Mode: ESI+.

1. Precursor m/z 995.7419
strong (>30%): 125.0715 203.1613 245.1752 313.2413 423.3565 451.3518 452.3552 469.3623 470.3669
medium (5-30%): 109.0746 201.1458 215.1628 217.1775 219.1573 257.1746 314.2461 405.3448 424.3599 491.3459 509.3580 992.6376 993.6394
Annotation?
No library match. No confident formula. Low-mass fragments fit 125.0715 C6H9N2O+. Retention time: 386 s.

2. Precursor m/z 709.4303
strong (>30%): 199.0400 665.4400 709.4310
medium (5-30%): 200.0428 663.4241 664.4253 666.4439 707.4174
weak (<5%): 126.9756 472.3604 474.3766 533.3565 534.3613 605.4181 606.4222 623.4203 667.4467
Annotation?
Ion formula probably C40H62NaO9+. Retention time: 391 s.
Peak assignments: m/z 709.4310 C40H62NaO9+ (precursor); m/z 665.4400 C39H62NaO7+ loss of CO2; m/z 663.4241 C39H60NaO7+ loss of CH2O2; m/z 199.0400 C12H7O3+

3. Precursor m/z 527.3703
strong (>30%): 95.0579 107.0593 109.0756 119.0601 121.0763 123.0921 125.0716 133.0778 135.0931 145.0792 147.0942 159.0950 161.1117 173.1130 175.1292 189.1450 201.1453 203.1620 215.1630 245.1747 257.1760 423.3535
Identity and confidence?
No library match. No confident formula. Low-mass fragments fit 125.0716 C6H9N2O+, 123.0921 C7H11N2+, 121.0763 C7H9N2+, 119.0601 C7H7N2+, 109.0756 C6H9N2+. Retention time: 383 s.

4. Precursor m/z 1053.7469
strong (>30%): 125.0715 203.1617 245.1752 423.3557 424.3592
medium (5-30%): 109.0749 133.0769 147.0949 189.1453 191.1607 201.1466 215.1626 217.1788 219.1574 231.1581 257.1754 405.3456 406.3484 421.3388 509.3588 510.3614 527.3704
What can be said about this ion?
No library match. No confident formula. Low-mass fragments fit 125.0715 C6H9N2O+. Retention time: 385 s.

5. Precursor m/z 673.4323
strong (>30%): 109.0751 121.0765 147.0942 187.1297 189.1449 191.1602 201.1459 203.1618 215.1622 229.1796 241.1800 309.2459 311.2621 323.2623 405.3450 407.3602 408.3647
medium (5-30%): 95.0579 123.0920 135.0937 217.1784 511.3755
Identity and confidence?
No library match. No confident formula. Precursor loses C6H10O5 to 511.3755. Low-mass fragments fit 123.0920 C7H11N2+, 121.0765 C7H9N2+. Retention time: 371 s.

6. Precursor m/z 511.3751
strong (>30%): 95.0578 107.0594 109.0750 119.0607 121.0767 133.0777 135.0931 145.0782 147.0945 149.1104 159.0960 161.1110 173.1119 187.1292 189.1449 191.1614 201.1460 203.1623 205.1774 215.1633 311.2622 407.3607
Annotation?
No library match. No confident formula. Low-mass fragments fit 119.0607 C7H7N2+. Retention time: 371 s.

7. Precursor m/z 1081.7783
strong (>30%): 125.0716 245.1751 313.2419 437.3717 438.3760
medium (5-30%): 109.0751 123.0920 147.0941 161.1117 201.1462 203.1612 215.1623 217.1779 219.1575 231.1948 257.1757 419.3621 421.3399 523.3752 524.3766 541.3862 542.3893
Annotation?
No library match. No confident formula. Low-mass fragments fit 125.0716 C6H9N2O+, 123.0920 C7H11N2+. Retention time: 390 s.

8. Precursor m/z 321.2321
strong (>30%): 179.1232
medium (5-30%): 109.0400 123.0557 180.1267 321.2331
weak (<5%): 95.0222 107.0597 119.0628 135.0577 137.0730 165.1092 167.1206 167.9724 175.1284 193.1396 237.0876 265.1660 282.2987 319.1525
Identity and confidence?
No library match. No confident formula. Low-mass fragments fit 109.0400 C5H5N2O+. Retention time: 424 s.

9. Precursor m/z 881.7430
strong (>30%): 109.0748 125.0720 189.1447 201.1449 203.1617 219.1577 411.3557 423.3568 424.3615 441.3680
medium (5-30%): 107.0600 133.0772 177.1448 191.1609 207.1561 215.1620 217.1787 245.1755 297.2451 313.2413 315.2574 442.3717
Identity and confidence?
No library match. No confident formula. Low-mass fragments fit 107.0600 C6H7N2+. Retention time: 397 s.

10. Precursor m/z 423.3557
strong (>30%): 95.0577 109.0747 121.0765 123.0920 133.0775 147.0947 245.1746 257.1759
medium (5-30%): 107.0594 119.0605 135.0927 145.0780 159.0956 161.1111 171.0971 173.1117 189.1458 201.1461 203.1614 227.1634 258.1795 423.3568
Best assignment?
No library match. No confident formula. Low-mass fragments fit 123.0920 C7H11N2+, 119.0605 C7H7N2+. Retention time: 382 s.

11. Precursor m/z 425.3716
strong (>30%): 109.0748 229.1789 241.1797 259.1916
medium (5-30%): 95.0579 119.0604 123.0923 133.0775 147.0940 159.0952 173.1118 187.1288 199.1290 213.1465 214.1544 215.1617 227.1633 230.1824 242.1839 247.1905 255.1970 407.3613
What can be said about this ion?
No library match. No confident formula. Precursor loses H2O to 407.3613. Low-mass fragments fit 123.0923 C7H11N2+, 119.0604 C7H7N2+. Retention time: 373 s.

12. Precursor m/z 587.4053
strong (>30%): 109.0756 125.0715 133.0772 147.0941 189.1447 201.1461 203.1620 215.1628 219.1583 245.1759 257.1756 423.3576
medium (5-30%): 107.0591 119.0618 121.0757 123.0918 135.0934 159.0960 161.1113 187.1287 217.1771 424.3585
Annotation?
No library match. No confident formula. Low-mass fragments fit 125.0715 C6H9N2O+, 123.0918 C7H11N2+, 121.0757 C7H9N2+, 109.0756 C6H9N2+. Retention time: 382 s.

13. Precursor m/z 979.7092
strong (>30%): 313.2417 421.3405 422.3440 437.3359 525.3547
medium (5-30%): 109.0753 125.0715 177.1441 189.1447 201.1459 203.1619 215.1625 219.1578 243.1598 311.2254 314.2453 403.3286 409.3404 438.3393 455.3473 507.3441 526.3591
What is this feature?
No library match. No confident formula. Low-mass fragments fit 125.0715 C6H9N2O+, 109.0753 C6H9N2+. Retention time: 376 s.

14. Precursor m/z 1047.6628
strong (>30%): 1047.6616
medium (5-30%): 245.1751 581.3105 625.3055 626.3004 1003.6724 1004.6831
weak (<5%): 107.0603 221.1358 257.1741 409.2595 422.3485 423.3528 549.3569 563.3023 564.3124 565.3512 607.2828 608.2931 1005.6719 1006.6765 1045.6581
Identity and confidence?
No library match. No confident formula. Precursor loses CO2 to 1003.6724. Low-mass fragments fit 107.0603 C6H7N2+. Retention time: 400 s.

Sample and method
Species: Fomitopsis maunceae
Instrument: impact HD
Setting: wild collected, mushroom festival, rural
Material: mushroom fruiting body tissue
Extract: methanol
Project: Mount Pisgah Mushrooms 2019 Samples
MassIVE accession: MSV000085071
